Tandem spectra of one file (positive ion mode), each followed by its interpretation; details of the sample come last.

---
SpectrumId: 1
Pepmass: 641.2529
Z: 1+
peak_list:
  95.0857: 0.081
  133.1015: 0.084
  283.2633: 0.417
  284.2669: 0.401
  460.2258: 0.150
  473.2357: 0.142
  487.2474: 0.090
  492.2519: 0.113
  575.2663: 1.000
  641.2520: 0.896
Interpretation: Small ions: 133.1015 C10H13+, 95.0857 C7H11+. RT 11.7 min.

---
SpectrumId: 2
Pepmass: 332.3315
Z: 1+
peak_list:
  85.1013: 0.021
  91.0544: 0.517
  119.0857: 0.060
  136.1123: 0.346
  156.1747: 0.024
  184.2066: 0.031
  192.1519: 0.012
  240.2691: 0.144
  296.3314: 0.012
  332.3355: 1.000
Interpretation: Tentative formulas, best first: C23H42N+ (score 0.85, explains 79%). Assuming C23H42N+: fragment formulas: 240.2691 C16H34N+, 184.2066 C12H26N+, 156.1747 C10H22N+, 136.1123 C9H14N+, 119.0857 C9H11+, 91.0544 C7H7+, 85.1013 C6H13+. RT 11.7 min.

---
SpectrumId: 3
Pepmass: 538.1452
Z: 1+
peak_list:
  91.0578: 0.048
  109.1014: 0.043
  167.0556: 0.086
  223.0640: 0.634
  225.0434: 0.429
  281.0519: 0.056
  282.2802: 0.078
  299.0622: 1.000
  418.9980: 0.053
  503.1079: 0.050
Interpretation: Likely siloxane background ion. Confidence 0.95. RT 11.8 min.

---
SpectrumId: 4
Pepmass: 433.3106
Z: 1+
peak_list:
  81.0702: 0.135  # C6H9+
  95.0857: 0.229  # C7H11+
  105.0700: 0.085  # C8H9+
  109.1013: 0.189  # C8H13+
  155.0856: 0.121  # C12H11+
  221.1326: 0.086  # C17H17+
  235.1123: 0.105  # C17H15O+
  261.1273: 0.114  # C19H17O+
  401.2846: 1.000  # C29H37O+ (CH4O lost)
  433.3109: 0.102  # C30H41O2+ precursor
Interpretation: Best ion formula, uncertain: C30H41O2+. Confidence 0.82. RT 11.9 min.

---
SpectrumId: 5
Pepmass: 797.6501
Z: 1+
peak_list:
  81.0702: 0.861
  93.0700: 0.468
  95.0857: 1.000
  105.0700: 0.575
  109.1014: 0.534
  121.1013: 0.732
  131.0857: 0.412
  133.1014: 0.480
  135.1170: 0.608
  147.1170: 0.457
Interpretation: Small ions: 147.1170 C11H15+, 135.1170 C10H15+, 133.1014 C10H13+, 131.0857 C10H11+, 121.1013 C9H13+, 109.1014 C8H13+, 105.0700 C8H9+, 95.0857 C7H11+, 93.0700 C7H9+, 81.0702 C6H9+. RT 12.0 min.

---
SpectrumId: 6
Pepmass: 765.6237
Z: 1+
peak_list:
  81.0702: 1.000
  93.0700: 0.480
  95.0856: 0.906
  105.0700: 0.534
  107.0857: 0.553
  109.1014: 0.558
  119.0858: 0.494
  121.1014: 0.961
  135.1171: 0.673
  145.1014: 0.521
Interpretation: Small ions: 145.1014 C11H13+, 135.1171 C10H15+, 121.1014 C9H13+, 119.0858 C9H11+, 109.1014 C8H13+, 107.0857 C8H11+, 105.0700 C8H9+, 95.0856 C7H11+, 93.0700 C7H9+, 81.0702 C6H9+. RT 12.0 min.

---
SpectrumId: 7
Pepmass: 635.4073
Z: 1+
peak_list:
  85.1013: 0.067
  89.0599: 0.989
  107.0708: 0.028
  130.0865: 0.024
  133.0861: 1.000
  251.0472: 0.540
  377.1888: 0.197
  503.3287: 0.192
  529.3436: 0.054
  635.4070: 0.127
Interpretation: Small ions: 133.0861 C6H13O3+, 89.0599 C4H9O2+, 85.1013 C6H13+. RT 12.1 min.

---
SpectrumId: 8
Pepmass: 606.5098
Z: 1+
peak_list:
  104.1070: 0.035
  111.0442: 0.032
  153.0549: 0.066  # C8H9O3+
  181.0499: 0.074  # C9H9O4+
  191.1070: 0.068  # C12H15O2+
  209.1176: 0.882  # C12H17O3+
  237.1125: 1.000  # C13H17O4+
  293.1751: 0.235  # C17H25O4+
  507.4057: 0.101  # C31H55O5+ (C6H13N lost)
  563.4677: 0.059  # C35H63O5+ (C2H5N lost)
Interpretation: Best ion formula, uncertain: C37H68NO5+. Confidence 0.75. RT 12.1 min.

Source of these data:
Source given for the study: environmental samples
Instrument: Q Exactive
Sample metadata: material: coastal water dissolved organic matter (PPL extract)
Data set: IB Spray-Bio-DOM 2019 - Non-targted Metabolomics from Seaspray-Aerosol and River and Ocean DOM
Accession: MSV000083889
